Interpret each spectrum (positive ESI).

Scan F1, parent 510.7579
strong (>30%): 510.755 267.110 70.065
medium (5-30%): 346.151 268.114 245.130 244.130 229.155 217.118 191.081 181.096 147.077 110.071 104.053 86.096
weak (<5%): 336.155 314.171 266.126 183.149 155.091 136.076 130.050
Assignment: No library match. No confident formula. Low-mass fragments fit 110.071 C5H8N3+, 86.096 C5H12N+, 70.065 C4H8N+. Observed at 4.2 min.

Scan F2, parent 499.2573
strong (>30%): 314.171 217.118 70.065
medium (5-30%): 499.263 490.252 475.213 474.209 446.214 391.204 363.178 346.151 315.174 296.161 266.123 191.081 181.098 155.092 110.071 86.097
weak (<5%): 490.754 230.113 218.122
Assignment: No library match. No confident formula. Low-mass fragments fit 155.092 C6H11N4O+, 110.071 C5H8N3+, 86.097 C5H12N+, 70.065 C4H8N+. Observed at 4.2 min.

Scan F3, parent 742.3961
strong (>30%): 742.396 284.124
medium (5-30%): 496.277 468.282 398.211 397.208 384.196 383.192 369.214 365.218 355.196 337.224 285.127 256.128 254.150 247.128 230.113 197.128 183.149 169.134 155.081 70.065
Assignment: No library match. No confident formula. Low-mass fragments fit 169.134 C9H17N2O+, 70.065 C4H8N+. Observed at 4.2 min.

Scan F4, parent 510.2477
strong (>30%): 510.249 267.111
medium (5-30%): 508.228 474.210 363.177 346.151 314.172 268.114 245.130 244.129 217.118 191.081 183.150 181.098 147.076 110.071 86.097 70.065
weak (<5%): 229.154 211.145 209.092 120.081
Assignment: Best ion formula, uncertain: C30H32N5O3+. This ion alone may not settle the call. (p = 0.71). Observed at 4.2 min.

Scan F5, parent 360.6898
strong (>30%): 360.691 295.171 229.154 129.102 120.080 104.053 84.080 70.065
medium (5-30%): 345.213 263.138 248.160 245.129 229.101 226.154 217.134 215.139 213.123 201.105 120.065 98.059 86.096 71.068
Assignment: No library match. No confident formula. Low-mass fragments fit 129.102 C6H13N2O+, 86.096 C5H12N+, 84.080 C5H10N+, 70.065 C4H8N+. Observed at 4.2 min.

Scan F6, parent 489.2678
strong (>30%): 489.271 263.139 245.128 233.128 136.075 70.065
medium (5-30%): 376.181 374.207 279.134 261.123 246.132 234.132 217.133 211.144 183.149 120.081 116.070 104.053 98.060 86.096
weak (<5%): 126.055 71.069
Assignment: Fragment formulas: 245.128 C14H17N2O2+, 70.065 C4H8N+. Tentatively CC(C)CC(N)C(=O)N1CCCC1C(=O)NC(Cc1ccc(O)cc1)C(=O)N1CCCC1C(=O)O or a related isomer (C25H36N4O6, [M+H]+). (p = 0.52). Observed at 4.3 min.
Candidates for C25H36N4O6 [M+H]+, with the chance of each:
  CC(C)CC(N)C(=O)N1CCCC1C(=O)NC(Cc1ccc(O)cc1)C(=O)N1CCCC1C(=O)O: 11%
  not listed: 89%

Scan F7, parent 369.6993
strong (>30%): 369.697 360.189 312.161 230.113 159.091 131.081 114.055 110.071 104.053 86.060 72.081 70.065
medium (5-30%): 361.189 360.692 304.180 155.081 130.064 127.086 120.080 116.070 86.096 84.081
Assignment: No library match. No confident formula. Low-mass fragments fit 159.091 C10H11N2+, 131.081 C5H11N2O2+, 110.071 C5H8N3+, 86.060 C4H8NO+, 70.065 C4H8N+. Observed at 4.3 min.

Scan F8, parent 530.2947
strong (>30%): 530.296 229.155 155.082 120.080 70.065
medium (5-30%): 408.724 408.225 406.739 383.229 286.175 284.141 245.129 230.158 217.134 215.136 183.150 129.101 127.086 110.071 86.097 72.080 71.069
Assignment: Peaks explained: 155.082 C7H11N2O2+, 127.086 C6H11N2O+, 70.065 C4H8N+. Tentatively CCC(C)C(NC(=O)C1CCCN1C(=O)CNC(=O)C1CCCN1C(=O)C(N)Cc1ccccc1)C(=O)O or a related isomer (C27H39N5O6, [M+H]+). (p = 0.53). Observed at 4.3 min.
Candidates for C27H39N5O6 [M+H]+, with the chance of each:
  CCC(C)C(NC(=O)C1CCCN1C(=O)CNC(=O)C1CCCN1C(=O)C(N)Cc1ccccc1)C(=O)O: 40%
  CC(C)CC(NC(=O)C1CCCN1C(=O)CNC(=O)C1CCCN1C(=O)C(N)Cc1ccccc1)C(=O)O (in silico): 4%
  not listed: 56%

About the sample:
Source: Burkholderia
Instrument: impact
Extract: solid-phase extraction
Medium: LB
Strain: Burkholderia multivorans CF-2
Time: 24 h
Data set: Burkholderia trimethoprim LB
Tags: Burkholderia, Trimethoprim
